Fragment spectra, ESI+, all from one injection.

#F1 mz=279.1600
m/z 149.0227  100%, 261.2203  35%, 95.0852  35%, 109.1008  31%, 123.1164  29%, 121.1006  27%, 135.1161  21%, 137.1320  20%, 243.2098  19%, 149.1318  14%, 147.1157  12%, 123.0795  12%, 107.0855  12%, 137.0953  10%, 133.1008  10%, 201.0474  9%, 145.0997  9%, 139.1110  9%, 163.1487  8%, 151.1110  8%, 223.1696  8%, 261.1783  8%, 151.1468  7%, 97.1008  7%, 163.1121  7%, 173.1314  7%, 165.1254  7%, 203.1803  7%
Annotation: Fragments with one fitting formula: 173.1314 C13H17+, 151.1110 C10H15O+, 149.1318 C11H17+, 147.1157 C11H15+, 137.1320 C10H17+, 135.1161 C10H15+, 133.1008 C10H13+, 123.1164 C9H15+, 121.1006 C9H13+, 109.1008 C8H13+, 107.0855 C8H11+, 97.1008 C7H13+, 95.0852 C7H11+. Eluted at 1410 s.

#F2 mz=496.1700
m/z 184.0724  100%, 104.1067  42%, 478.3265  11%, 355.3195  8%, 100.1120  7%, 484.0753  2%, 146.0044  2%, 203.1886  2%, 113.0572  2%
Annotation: Fragments with one fitting formula: 104.1067 C5H14NO+, 100.1120 C6H14N+. Often a marker: 104.1067 (choline); isomers are possible. Eluted at 1431 s.

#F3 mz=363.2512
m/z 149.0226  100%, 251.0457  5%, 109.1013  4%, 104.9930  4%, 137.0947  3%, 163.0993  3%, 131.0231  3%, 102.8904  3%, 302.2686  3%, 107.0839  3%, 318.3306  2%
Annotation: Ion C22H35O4+, likely [M+H]+ of C22H34O4; structure open. This scan alone may not settle the call. Estimated probability 0.91. Eluted at 1452 s.
Assigned peaks: 109.1013 C8H13+ | 149.0226 C8H5O3+

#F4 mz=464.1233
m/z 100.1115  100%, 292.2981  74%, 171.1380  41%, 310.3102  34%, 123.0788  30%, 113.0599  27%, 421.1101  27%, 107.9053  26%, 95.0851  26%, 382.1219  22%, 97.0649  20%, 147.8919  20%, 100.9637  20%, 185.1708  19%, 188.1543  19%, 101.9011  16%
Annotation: Fragments with one fitting formula: 171.1380 C10H19O2+, 113.0599 C6H9O2+, 100.1115 C6H14N+, 97.0649 C6H9O+, 95.0851 C7H11+. Eluted at 1457 s.

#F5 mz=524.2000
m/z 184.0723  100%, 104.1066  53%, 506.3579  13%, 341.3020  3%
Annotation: Fragments with one fitting formula: 104.1066 C5H14NO+. Often a marker: 104.1066 (choline); isomers are possible. Candidate ion formulas, none certain: C27H30N3O8+ (76% of fragment height). Eluted at 1460 s.

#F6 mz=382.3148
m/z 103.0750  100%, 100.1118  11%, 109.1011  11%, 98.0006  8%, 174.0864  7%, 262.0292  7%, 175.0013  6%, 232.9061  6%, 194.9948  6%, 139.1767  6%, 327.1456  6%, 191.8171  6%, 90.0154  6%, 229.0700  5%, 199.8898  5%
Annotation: Fragments with one fitting formula: 174.0864 C6H12N3O3+, 109.1011 C8H13+, 103.0750 C5H11O2+, 100.1118 C6H14N+. Eluted at 1466 s.

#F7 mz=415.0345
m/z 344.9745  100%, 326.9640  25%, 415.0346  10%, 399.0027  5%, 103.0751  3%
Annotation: Likely inorganic or metal-containing ion. Estimated probability 0.80. Eluted at 1467 s.

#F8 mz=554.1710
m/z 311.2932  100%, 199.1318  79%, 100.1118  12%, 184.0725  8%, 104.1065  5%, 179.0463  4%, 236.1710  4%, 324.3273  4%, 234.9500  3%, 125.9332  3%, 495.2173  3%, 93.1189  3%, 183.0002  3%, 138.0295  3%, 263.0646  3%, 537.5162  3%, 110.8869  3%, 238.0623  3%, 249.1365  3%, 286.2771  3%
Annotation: Fragments with one fitting formula: 104.1065 C5H14NO+, 100.1118 C6H14N+. Eluted at 1469 s.

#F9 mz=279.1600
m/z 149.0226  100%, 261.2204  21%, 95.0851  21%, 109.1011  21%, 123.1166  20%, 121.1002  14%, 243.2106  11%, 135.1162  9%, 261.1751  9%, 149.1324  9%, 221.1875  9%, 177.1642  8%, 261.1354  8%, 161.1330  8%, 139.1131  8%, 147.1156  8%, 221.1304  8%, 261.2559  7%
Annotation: Fragments with one fitting formula: 149.1324 C11H17+, 147.1156 C11H15+, 135.1162 C10H15+, 123.1166 C9H15+, 121.1002 C9H13+, 109.1011 C8H13+, 95.0851 C7H11+. Candidate ion formulas, none certain: C13H27O4S+ (54% of fragment height). Eluted at 1478 s.

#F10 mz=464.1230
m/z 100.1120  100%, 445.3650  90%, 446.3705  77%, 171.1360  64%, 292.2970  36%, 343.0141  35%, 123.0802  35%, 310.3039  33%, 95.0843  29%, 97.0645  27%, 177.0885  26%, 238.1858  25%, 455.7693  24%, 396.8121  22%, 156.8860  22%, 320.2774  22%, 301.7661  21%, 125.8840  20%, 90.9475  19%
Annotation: Fragments with one fitting formula: 123.0802 C8H11O+, 100.1120 C6H14N+, 97.0645 C6H9O+. Eluted at 1518 s.

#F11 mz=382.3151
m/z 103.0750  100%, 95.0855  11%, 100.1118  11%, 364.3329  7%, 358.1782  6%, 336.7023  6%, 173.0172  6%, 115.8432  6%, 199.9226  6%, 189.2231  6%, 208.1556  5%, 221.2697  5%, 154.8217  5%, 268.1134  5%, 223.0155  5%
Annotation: Fragments with one fitting formula: 103.0750 C5H11O2+, 100.1118 C6H14N+, 95.0855 C7H11+. Eluted at 1527 s.

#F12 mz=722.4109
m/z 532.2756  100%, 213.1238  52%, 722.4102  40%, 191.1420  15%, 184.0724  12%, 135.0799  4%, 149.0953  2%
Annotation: Ion C42H57N3NaO6+, likely [M+Na]+ of C42H57N3O6; structure open. Likely class: Benzene and substituted derivatives. Estimated probability 0.89. Eluted at 1529 s.
Assigned peaks: 135.0799 C9H11O+ | 184.0724 C10H11NNaO+ | 191.1420 C13H19O+ | 213.1238 C13H18NaO+ | 532.2756 C29H39N3NaO5+ (loss of C13H18O) | 722.4102 precursor
Possible structures for C42H57N3O6 [M+Na]+ (probability): 0.30 Antioxidant TH-1790, Cc1cc(C(C)(C)C)c(O)c(C)c1Cn1c(=O)n(Cc2c(C)cc(C(C)(C)C)c(O)c2C)c(=O)n(Cc2c(C)cc(C(C)(C)C)c(O)c2C)c1=O | 0.04 CCc1cc(Cn2c(=O)n(Cc3cc(CC)c(O)c(C(C)(C)C)c3)c(=O)n(Cc3cc(CC)c(O)c(C(C)(C)C)c3)c2=O)cc(C(C)(C)C)c1O | 0.04 CC(C)c1cc(Cn2c(=O)n(Cc3cc(C(C)C)c(O)c(C(C)C)c3)c(=O)n(Cc3cc(C(C)C)c(O)c(C(C)C)c3)c2=O)cc(C(C)C)c1O | 0.62 none of these

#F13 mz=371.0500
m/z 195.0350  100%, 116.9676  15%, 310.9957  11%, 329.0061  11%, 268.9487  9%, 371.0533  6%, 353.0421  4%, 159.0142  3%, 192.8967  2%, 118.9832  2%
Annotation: Candidate ion formulas, none certain: C15H16FN2O4S2+ (90% of fragment height). Eluted at 1537 s.

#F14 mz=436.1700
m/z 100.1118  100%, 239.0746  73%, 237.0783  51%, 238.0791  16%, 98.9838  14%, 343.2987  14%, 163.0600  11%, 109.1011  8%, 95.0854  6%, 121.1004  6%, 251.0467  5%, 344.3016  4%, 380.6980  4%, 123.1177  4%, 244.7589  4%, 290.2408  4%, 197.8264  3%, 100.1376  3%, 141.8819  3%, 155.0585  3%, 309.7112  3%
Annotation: Fragments with one fitting formula: 121.1004 C9H13+, 109.1011 C8H13+, 100.1118 C6H14N+, 95.0854 C7H11+. Eluted at 1545 s.

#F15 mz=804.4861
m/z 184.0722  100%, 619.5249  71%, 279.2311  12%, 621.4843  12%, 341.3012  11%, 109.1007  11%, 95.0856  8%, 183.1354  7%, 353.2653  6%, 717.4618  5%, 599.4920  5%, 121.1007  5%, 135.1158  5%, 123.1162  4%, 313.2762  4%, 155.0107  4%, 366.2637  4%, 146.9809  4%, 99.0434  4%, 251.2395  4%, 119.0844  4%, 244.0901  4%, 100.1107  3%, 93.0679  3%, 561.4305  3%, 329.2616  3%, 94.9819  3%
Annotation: Fragments with one fitting formula: 109.1007 C8H13+, 95.0856 C7H11+. Eluted at 1559 s.

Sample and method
Sample origin: Mus musculus
Acquired on: LTQ Orbitrap Velos
Preparation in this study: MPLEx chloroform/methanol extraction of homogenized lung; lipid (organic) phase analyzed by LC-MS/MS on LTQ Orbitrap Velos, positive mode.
Sample: method: lipidomics LC-MS/MS positive mode, LTQ Orbitrap Velos; time: 7 days; material: lung
Project: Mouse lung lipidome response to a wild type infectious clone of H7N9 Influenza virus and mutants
